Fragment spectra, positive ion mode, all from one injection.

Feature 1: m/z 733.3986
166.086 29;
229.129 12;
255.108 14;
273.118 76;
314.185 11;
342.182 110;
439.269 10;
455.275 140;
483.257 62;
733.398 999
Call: By mass alone: 166.086 C9H12NO2+. No confident formula. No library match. RT 2.9 min.

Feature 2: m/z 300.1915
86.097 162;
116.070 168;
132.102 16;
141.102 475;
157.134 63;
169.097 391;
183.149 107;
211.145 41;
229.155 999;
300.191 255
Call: [M+H]+ of C14H25N3O4; a weak lead is Ala-Pro-Ile, CCC(C)C(NC(=O)C1CCCN1C(=O)C(C)N)C(=O)O or something close to it. RT 1.5 min.
Structure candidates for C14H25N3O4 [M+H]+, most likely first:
  Ala-Pro-Ile, CCC(C)C(NC(=O)C1CCCN1C(=O)C(C)N)C(=O)O: 0.29
  Ala-Ile-Pro, CCC(C)C(NC(=O)C(C)N)C(=O)N1CCCC1C(=O)O: 0.09
  Ala-Pro-Leu, CC(C)CC(NC(=O)C1CCCN1C(=O)C(C)N)C(=O)O: 0.06
  Ala-Leu-Pro, CC(C)CC(NC(=O)C(C)N)C(=O)N1CCCC1C(=O)O: 0.04
  other: 0.52
Peaks:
  86.097 C5H12N+
  116.070 C5H10NO2+ (loss of C9H16N2O2)
  141.102 C7H13N2O+ (loss of C7H13NO3)
  157.134 C8H17N2O+ (loss of C6H9NO3)
  169.097 C8H13N2O2+ (loss of C6H13NO2)
  183.149 C10H19N2O+ (loss of C4H7NO3)
  229.155 C11H21N2O3+ (loss of C3H5NO)
  300.191 C14H26N3O4+ precursor

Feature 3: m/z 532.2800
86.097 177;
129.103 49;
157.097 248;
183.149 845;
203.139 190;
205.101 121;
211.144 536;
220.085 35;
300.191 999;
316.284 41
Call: By mass alone: 157.097 C7H13N2O2+, 86.097 C5H12N+. No confident formula. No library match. RT 2.2 min.

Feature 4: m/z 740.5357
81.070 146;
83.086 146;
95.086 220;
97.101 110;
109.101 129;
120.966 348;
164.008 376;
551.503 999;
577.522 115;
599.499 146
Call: By mass alone: 109.101 C8H13+, 97.101 C7H13+, 95.086 C7H11+, 83.086 C6H11+, 81.070 C6H9+. No confident formula. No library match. RT 7.7 min.

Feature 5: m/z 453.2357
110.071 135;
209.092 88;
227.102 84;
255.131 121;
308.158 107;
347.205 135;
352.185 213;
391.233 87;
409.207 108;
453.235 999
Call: By mass alone: 110.071 C5H8N3+. No confident formula. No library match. RT 0.6 min.

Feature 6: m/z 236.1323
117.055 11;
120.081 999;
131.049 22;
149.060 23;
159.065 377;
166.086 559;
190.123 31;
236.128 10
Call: No confident formula. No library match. RT 3.1 min.

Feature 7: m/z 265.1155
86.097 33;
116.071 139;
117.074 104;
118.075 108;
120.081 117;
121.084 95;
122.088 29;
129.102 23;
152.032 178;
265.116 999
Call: Best ion formula, uncertain: C11H18N2NaO4+. RT 2.0 min.
Peaks:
  86.097 C5H12N+ (loss of C6H6NNaO4)
  116.071 C5H10NO2+ (loss of C6H8NNaO2)
  120.081 C8H10N+ (loss of C3H8NNaO4)
  129.102 C6H13N2O+ (loss of C5H5NaO3)
  152.032 C5H7NNaO3+ (loss of C6H11NO)
  265.116 C11H18N2NaO4+ precursor

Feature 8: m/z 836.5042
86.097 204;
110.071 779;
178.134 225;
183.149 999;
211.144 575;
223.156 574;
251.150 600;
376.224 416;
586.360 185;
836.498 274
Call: By mass alone: 110.071 C5H8N3+, 86.097 C5H12N+. No confident formula. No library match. RT 3.3 min.

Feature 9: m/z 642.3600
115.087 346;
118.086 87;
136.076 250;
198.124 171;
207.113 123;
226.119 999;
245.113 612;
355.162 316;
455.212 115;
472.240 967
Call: By mass alone: 136.076 C8H10NO+, 118.086 C5H12NO2+, 115.087 C5H11N2O+. No confident formula. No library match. RT 2.2 min.

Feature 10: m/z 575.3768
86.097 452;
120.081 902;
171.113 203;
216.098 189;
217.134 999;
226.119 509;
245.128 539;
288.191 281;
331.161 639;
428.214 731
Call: Ion C26H51N6O8+, likely [2M+H]+ of C13H25N3O4; structure open. This ion alone may not settle the call. RT 1.8 min.
Peaks:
  86.097 C5H12N+
  120.081 C8H10N+
  171.113 C8H15N2O2+
  216.098 C8H14N3O4+
  217.134 C13H17N2O+
  226.119 C10H16N3O3+
  245.128 C14H17N2O2+
  288.191 C13H26N3O4+
  331.161 C13H23N4O6+
  428.214 C20H32N2O8+•

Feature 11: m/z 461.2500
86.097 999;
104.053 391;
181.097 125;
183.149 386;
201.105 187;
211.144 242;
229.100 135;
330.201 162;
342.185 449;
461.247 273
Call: Ranked ion formulas (unconfirmed): C22H41N2O4S2+ (score 0.68, explains 92%). If right, neutral C22H40N2O4S2, [M+H]+. Assuming C22H41N2O4S2+: peaks explained: 211.144 C11H19N2O2+, 201.105 C9H17N2OS+, 183.149 C10H19N2O+, 181.097 C9H13N2O2+, 104.053 C4H10NS+, 86.097 C5H12N+. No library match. RT 1.9 min.

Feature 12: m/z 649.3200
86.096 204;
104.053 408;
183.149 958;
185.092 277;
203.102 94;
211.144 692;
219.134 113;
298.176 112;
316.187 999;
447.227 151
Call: Ion C27H49N6O10S+, likely [M+H]+ of C27H48N6O10S; structure open. Likely class: Carboxylic acids and derivatives. RT 2.1 min.
Peaks:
  86.096 C5H12N+
  104.053 C4H10NS+
  183.149 C10H19N2O+
  185.092 C8H13N2O3+
  203.102 C8H15N2O4+
  211.144 C11H19N2O2+
  219.134 C9H19N2O4+
  298.176 C14H24N3O4+
  316.187 C14H26N3O5+

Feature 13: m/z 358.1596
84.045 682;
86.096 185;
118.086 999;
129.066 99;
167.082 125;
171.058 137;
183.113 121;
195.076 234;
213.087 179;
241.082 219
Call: Best ion formula, uncertain: C15H24N3O7+. RT 1.5 min.
Peaks:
  84.045 C4H6NO+
  86.096 C5H12N+
  118.086 C5H12NO2+
  129.066 C5H9N2O2+
  167.082 C8H11N2O2+ (loss of C7H13NO5)
  183.113 C9H15N2O2+ (loss of C6H9NO5)
  195.076 C9H11N2O3+ (loss of C6H13NO4)
  213.087 C9H13N2O4+ (loss of C6H11NO3)
  241.082 C10H13N2O5+ (loss of C5H11NO2)

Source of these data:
Listed for the study as a whole: Pseudomonas, Bacillus
Instrument: Q Exactive
Time: 24 hours
Medium: LB
Strain: 1606
Study: Pseud Bac timecourse
